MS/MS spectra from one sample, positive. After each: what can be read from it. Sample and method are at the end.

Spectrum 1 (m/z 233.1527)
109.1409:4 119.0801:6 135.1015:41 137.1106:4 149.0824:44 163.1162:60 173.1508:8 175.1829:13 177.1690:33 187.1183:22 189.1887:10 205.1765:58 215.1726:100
The ion is C15H21O2+. A better scan would help confirm this. Much of the strong signal is not assigned to this ion. Retention 7.6 min.

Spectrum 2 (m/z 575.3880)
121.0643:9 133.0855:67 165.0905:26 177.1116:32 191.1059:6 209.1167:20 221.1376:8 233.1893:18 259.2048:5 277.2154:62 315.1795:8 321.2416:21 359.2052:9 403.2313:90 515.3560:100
By mass alone: 133.0855 C6H13O3+. Candidate ion formulas, none certain: C29H55N2O9+ (score 0.31, explains 100%). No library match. Retention 7.6 min.

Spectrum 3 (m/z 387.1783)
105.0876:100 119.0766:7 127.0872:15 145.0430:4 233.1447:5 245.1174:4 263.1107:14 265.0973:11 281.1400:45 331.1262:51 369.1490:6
Ion formula probably C22H27O6+. A better scan would help confirm this. Much of the strong signal is not assigned to this ion. Retention 7.7 min.

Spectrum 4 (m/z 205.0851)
107.0486:14[C7H7O+ (loss of C5H6O2)] 107.0846:5[C8H11+ (loss of C4H2O3)] 121.1009:12[C9H13+ (loss of C3O3)] 135.0801:51[C9H11O+ (loss of C3H2O2)] 135.1164:13 149.0593:51[C9H9O2+ (loss of C3H4O)] 149.0959:29[C10H13O+ (loss of C2O2)] 149.1323:19 159.0799:19[C11H11O+ (loss of CH2O2)] 161.0963:4[C11H13O+ (loss of CO2)] 163.1113:16 163.1482:8 177.0542:28[C10H9O3+ (loss of C2H4)] 177.0905:81[C11H13O2+ (loss of CO)] 177.1269:95 187.1115:28 187.1470:7 205.0857:100[C12H13O3+ (precursor)]
Ion formula probably C12H13O3+. Retention 7.7 min.

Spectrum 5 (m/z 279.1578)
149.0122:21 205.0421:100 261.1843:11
The ion is C16H23O4+. A better scan would help confirm this. Much of the strong signal is not assigned to this ion. Retention 7.9 min.

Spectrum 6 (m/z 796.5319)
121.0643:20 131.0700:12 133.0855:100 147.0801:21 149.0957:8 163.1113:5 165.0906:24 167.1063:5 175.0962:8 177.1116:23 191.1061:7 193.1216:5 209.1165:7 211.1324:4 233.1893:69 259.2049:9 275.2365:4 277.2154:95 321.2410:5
By mass alone: 149.0957 C10H13O+, 133.0855 C6H13O3+, 131.0700 C6H11O3+, 121.0643 C8H9O+. No confident formula. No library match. Retention 8.0 min.

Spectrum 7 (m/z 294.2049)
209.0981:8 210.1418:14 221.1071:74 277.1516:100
Ion formula probably C17H28NO3+. A better scan would help confirm this. Much of the strong signal is not assigned to this ion. Retention 8.1 min.

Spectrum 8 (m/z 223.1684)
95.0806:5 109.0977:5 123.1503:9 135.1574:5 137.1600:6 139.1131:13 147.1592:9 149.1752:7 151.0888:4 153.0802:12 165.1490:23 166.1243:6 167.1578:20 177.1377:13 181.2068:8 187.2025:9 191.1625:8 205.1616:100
Ion formula probably C14H23O2+. Retention 8.2 min.

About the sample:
Species: Homo sapiens
Mass spectrometer: LTQ Orbitrap Velos
Extract: MPLEx chloroform phase (lipids)
Time: 12 h
Treatment: mock infection
Material: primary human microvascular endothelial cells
Method: lipidomics, positive mode, HSS T3 column, LTQ Orbitrap Velos
Dataset: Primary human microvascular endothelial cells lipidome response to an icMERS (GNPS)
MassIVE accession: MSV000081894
